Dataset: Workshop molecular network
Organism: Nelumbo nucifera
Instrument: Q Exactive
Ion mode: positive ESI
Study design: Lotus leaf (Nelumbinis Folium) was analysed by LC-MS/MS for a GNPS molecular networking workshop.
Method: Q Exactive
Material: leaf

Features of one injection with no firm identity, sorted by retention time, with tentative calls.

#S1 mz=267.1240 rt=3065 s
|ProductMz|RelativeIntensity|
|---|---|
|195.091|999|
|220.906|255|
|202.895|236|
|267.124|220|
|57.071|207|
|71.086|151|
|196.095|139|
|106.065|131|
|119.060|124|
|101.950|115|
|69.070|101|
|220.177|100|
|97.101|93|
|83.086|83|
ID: Ranked ion formulas (unconfirmed): C15H15N4O+ (48% of fragment height). Top candidate: [M+H]+ of C15H14N4O. Under C15H15N4O+: peaks explained: 195.091 C13H11N2+, 119.060 C7H7N2+, 106.065 C7H8N+, 69.070 C5H9+, 57.071 C4H9+.

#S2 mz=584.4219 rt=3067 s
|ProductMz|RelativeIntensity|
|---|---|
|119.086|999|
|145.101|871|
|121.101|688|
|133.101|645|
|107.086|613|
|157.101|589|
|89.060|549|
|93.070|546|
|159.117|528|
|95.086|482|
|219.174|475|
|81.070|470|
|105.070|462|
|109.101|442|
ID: Small ions: 159.117 C12H15+, 157.101 C12H13+, 145.101 C11H13+, 133.101 C10H13+, 121.101 C9H13+, 119.086 C9H11+, 109.101 C8H13+, 107.086 C8H11+, 105.070 C8H9+, 95.086 C7H11+, 93.070 C7H9+, 89.060 C4H9O2+, 81.070 C6H9+. Often a marker: 89.060 (polyethylene glycol unit); isomers are possible.

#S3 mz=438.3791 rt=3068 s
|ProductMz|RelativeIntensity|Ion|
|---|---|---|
|89.060|999||
|133.086|599||
|95.086|140|C7H11+|
|81.070|128|C6H9+|
|57.071|128|C4H9+|
|239.148|124|C10H23O6+|
|109.102|105|C8H13+|
|71.086|103|C5H11+|
|83.086|93|C6H11+|
|341.234|82||
|97.101|82|C7H13+|
|149.012|81||
|69.070|77|C5H9+|
|93.070|68|C7H9+|
ID: C23H52NO6+; most likely C23H48O6 as [M+NH4]+. No structure assigned. Class: Organooxygen compounds. A better scan would help confirm this.
Ranked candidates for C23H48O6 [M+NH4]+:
- 2-[2-[2-[2-(2-tridecoxyethoxy)ethoxy]ethoxy]ethoxy]ethanol, CCCCCCCCCCCCCOCCOCCOCCOCCOCCO (9%)
- CCCCCCCCCCCC(C)OCCOCCOCCOCCOCCO (in silico) (6%)
- not listed (85%)

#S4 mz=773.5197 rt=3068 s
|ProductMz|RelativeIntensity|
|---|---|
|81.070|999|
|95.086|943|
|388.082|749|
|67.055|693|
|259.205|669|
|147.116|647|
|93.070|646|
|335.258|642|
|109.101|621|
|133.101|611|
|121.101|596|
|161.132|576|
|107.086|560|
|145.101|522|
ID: Small ions: 145.101 C11H13+, 133.101 C10H13+, 121.101 C9H13+, 109.101 C8H13+, 107.086 C8H11+, 95.086 C7H11+, 93.070 C7H9+, 81.070 C6H9+.

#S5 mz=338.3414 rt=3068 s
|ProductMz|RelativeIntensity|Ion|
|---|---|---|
|88.022|999||
|298.310|867|C19H40NO+|
|97.101|478|C7H13+|
|83.086|443|C6H11+|
|57.071|442|C4H9+|
|69.070|415|C5H9+|
|95.086|374|C7H11+|
|71.086|339|C5H11+|
|81.070|339|C6H9+|
|109.101|288|C8H13+|
|111.117|270|C8H15+|
|135.117|258|C10H15+|
|85.102|216|C6H13+|
|121.101|195|C9H13+|
ID: The ion is C22H44NO+.

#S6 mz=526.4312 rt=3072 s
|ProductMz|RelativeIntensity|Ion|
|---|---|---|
|89.060|999||
|133.086|610||
|219.174|473|C15H23O+|
|310.155|168||
|177.112|98||
|81.070|78|C6H9+|
|121.101|63|C9H13+|
|212.118|62||
|95.086|61|C7H11+|
|109.101|58|C8H13+|
|93.070|57|C7H9+|
|134.089|57||
|292.144|55||
|57.070|51|C4H9+|
ID: C27H60NO8+; most likely C27H56O8 as [M+NH4]+. No structure assigned. A better scan would help confirm this.
Ranked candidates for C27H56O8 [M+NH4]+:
- CCCCCCCCCCCCCOCCOCCOCCOCCOCCOCCOCCO (17%)
- CCCCCCCCCCCC(C)OCCOCCOCCOCCOCCOCCOCCO (in silico) (9%)
- not listed (74%)

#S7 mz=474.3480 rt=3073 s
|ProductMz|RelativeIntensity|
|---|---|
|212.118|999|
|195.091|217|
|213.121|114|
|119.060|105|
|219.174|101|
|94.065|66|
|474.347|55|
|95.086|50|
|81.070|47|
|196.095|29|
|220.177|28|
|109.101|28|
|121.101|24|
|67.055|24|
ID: Ranked ion formulas (unconfirmed): C31H44N3O+ (77% of fragment height). Small ions: 119.060 C7H7N2+, 94.065 C6H8N+.

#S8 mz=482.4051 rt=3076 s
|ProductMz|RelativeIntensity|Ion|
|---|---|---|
|341.236|999||
|89.060|913||
|133.086|553||
|219.174|325|C15H23O+|
|323.225|314||
|359.246|223||
|97.102|82|C7H13+|
|177.112|80||
|57.071|68|C4H9+|
|81.070|65|C6H9+|
|95.086|65|C7H11+|
|256.263|64|C16H34NO+|
|71.086|58|C5H11+|
|364.251|55||
ID: C25H56NO7+; most likely C25H52O7 as [M+NH4]+. No structure assigned. Class: Organooxygen compounds. A better scan would help confirm this.
Ranked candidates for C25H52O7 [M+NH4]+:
- CCCCCCCCCCCCCOCCOCCOCCOCCOCCOCCO (17%)
- CCCCCCCCCCCC(C)OCCOCCOCCOCCOCCOCCO (in silico) (10%)
- CC(C)CCCCCCCCCCOCCOCCOCCOCCOCCOCCO (3%)
- not listed (70%)

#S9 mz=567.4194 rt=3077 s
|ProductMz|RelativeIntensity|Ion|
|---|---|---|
|119.086|999|C9H11+|
|219.174|980|C15H23O+|
|121.101|828|C9H13+|
|133.101|822|C10H13+|
|109.101|806|C8H13+|
|145.101|777|C11H13+|
|95.086|668|C7H11+|
|107.086|663|C8H11+|
|81.070|662|C6H9+|
|93.070|652|C7H9+|
|135.117|624|C10H15+|
|105.070|618|C8H9+|
|159.117|552|C12H15+|
|157.101|504|C12H13+|
ID: C40H55O2+; most likely C40H54O2 as [M+H]+. No structure assigned.

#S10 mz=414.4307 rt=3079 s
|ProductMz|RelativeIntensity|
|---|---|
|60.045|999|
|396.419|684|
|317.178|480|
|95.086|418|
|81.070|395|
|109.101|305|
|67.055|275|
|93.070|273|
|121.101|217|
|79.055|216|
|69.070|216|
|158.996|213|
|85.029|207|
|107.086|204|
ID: Small ions: 121.101 C9H13+, 109.101 C8H13+, 107.086 C8H11+, 95.086 C7H11+, 93.070 C7H9+, 85.029 C4H5O2+, 81.070 C6H9+, 79.055 C6H7+.

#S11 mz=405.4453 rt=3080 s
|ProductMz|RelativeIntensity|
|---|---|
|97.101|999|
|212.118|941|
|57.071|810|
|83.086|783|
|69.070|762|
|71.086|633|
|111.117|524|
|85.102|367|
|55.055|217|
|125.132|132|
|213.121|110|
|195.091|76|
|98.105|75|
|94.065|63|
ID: Small ions: 125.132 C9H17+, 111.117 C8H15+, 97.101 C7H13+, 94.065 C6H8N+, 85.102 C6H13+, 83.086 C6H11+, 71.086 C5H11+.

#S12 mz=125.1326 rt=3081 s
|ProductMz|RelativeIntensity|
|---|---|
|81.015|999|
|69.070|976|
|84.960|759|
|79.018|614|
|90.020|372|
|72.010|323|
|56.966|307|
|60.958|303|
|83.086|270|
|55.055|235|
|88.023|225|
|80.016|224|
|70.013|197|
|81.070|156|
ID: Ion formula probably C9H17+. Some main peaks are unassigned, so the spectrum may be mixed.

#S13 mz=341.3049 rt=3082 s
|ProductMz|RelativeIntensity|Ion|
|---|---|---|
|57.071|999|C4H9+|
|71.086|859|C5H11+|
|85.102|593|C6H13+|
|95.086|452|C7H11+|
|341.304|396|C21H41O3+ (precursor)|
|81.070|290|C6H9+|
|57.034|255|C3H5O+|
|109.101|244|C8H13+|
|97.101|236|C7H13+|
|83.086|225|C6H11+|
|69.070|182|C5H9+|
|67.055|147|C5H7+|
|123.117|101|C9H15+|
|89.060|74||
ID: Tentatively the lipid MG 18:0 (C21H42O4, [M+H-H2O]+).

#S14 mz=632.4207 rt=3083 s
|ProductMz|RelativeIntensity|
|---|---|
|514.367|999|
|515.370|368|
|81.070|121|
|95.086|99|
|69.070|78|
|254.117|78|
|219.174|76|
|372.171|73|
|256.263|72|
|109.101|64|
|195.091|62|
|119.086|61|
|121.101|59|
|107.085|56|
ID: Small ions: 121.101 C9H13+, 119.086 C9H11+, 109.101 C8H13+, 107.085 C8H11+, 95.086 C7H11+, 81.070 C6H9+, 69.070 C5H9+.

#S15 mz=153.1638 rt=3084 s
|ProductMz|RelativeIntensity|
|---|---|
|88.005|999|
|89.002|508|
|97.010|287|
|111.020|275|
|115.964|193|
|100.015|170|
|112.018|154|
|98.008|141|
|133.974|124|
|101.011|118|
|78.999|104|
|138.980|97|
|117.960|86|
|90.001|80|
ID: Ion formula probably C11H21+. Some main peaks are unassigned, so the spectrum may be mixed.

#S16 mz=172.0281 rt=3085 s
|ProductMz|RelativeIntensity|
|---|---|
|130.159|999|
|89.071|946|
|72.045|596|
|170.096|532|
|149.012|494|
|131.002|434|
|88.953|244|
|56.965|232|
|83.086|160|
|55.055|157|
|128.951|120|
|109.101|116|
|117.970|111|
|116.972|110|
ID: No annotation.

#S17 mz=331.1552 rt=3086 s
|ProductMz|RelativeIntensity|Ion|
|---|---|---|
|212.118|999|C13H14N3+|
|98.984|395||
|119.060|370|C7H7N2+|
|94.066|331|C6H8N+|
|238.097|175||
|213.121|168||
|195.091|115|C13H11N2+|
|137.071|106|C7H9N2O+|
|116.053|65||
|331.156|62|C20H19N4O+ (precursor)|
|88.022|48||
|57.070|36||
|81.070|33||
|239.100|28||
ID: Ion formula probably C20H19N4O+. Class: Benzene and substituted derivatives.
Ranked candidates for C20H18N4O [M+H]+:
- 1-(N,N'-diphenylcarbamimidoyl)-3-phenylurea, O=C(NC(=Nc1ccccc1)Nc1ccccc1)Nc1ccccc1 (34%)
- not listed (66%)

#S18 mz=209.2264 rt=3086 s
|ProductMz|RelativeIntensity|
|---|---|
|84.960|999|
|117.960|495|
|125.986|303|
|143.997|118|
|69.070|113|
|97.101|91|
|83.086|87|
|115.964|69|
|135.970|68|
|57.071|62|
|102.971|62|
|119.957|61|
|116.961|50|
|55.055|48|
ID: Ion formula probably C15H29+. Some main peaks are unassigned, so the spectrum may be mixed.

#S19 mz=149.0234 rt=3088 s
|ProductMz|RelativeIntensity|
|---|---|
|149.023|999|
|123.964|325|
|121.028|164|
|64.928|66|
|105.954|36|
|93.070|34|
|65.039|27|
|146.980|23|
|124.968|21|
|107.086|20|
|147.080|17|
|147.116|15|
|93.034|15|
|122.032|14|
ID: Ion formula probably C8H5O3+. May be an in-source fragment.

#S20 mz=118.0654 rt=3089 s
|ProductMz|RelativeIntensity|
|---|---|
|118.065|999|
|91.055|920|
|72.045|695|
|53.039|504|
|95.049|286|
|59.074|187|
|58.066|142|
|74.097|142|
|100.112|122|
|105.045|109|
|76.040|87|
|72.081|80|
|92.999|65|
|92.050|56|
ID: The ion is C8H8N+.

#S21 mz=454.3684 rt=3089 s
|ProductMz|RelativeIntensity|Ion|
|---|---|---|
|219.174|999|C15H23O+|
|220.177|186||
|89.060|123||
|133.086|75||
|95.086|51|C7H11+|
|213.122|41||
|81.070|37||
|212.118|34||
|57.071|32||
|121.101|28||
|71.086|24||
|109.101|22||
|107.086|21||
|93.070|21||
ID: Ion formula probably C30H48NO2+.

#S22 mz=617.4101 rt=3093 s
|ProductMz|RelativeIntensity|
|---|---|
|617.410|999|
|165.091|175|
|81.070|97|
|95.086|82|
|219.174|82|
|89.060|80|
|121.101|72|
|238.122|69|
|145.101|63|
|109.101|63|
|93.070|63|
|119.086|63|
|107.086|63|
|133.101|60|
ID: Small ions: 145.101 C11H13+, 133.101 C10H13+, 121.101 C9H13+, 119.086 C9H11+, 109.101 C8H13+, 107.086 C8H11+, 95.086 C7H11+, 93.070 C7H9+, 89.060 C4H9O2+, 81.070 C6H9+. Often a marker: 89.060 (polyethylene glycol unit); isomers are possible.

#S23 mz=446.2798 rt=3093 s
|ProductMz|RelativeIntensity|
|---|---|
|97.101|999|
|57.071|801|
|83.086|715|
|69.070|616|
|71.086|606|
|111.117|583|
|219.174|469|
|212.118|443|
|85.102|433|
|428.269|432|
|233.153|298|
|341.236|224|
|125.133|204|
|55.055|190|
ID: Mass differences fit H2O to 428.269. Small ions: 125.133 C9H17+, 111.117 C8H15+, 97.101 C7H13+, 85.102 C6H13+, 83.086 C6H11+.

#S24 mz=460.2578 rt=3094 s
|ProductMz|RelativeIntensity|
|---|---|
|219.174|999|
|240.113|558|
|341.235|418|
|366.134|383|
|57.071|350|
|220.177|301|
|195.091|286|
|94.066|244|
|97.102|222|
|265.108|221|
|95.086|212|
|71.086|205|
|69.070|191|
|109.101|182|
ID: Small ions: 109.101 C8H13+, 97.102 C7H13+, 95.086 C7H11+, 69.070 C5H9+.

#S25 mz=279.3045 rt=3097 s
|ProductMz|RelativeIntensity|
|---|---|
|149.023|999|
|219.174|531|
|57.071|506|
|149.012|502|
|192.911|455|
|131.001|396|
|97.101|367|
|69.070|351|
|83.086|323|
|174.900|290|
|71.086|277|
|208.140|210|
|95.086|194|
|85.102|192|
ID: The ion is C20H39+. Some main peaks are unassigned, so the spectrum may be mixed.

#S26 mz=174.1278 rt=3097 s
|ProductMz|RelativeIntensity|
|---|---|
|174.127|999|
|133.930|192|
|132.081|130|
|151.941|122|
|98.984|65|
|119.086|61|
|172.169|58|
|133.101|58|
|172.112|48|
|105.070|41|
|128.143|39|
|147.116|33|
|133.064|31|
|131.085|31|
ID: Ion formula probably C12H16N+. A better scan would help confirm this.

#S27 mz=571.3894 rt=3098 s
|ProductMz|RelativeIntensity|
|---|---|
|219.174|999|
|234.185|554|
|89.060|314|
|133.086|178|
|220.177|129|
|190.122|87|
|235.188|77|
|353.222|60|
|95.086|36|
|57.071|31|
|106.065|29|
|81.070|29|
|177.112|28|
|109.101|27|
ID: Small ions: 133.086 C6H13O3+, 89.060 C4H9O2+. Often a marker: 133.086 (polyethylene glycol unit), 89.060 (polyethylene glycol unit); isomers are possible.

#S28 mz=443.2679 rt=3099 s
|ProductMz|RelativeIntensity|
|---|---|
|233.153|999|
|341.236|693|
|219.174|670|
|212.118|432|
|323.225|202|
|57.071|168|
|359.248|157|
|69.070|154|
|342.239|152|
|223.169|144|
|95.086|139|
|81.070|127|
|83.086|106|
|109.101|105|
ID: Small ions: 109.101 C8H13+, 95.086 C7H11+, 83.086 C6H11+, 81.070 C6H9+, 69.070 C5H9+.

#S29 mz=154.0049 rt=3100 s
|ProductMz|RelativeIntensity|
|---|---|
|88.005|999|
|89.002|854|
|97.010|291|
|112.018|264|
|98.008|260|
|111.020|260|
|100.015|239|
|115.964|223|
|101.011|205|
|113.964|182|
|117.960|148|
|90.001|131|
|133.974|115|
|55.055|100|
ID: Unknown.
